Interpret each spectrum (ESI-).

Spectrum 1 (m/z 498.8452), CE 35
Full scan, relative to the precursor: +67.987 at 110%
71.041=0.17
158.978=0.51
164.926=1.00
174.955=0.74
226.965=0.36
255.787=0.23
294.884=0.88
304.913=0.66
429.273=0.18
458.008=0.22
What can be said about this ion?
Reads as inorganic or metal-containing ion. Retention 666 s.

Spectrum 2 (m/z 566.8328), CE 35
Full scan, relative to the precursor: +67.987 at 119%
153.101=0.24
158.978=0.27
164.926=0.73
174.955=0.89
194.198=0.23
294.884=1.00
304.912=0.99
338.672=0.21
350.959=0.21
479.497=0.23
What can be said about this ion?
Reads as inorganic or metal-containing ion. Retention 667 s.

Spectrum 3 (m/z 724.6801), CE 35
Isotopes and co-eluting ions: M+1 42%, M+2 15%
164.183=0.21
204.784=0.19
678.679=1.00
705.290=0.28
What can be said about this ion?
Likely the lipid Cer 44:0;O2 (C44H89NO3, [M+HCOO]-). Retention 667 s.
Assigned peaks: 678.679 = C44H88NO3- (loss of CH2O2)

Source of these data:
Sample origin: Homo sapiens
MS platform: Obitrap ID-X Tribrid
Run details: material: tibial bone; method: HILIC, negative ESI, metabolomics; decomposition stage: Skeletonised; time: 790 days post-mortem; clinical group: deceased body donor
Study: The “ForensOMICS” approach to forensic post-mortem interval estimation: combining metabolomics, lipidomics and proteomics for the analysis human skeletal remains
